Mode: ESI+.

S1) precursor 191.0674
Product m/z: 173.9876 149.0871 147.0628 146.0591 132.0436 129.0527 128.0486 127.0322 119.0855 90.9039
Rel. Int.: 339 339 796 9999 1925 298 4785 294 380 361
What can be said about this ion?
Ion formula probably C9H12NaO3+. This ion alone may not settle the call. Much of the strong signal is not assigned to this ion. RT 149 s.

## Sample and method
Species: Oidiodendron truncatum
Mass spectrometer: impact HD
Preparation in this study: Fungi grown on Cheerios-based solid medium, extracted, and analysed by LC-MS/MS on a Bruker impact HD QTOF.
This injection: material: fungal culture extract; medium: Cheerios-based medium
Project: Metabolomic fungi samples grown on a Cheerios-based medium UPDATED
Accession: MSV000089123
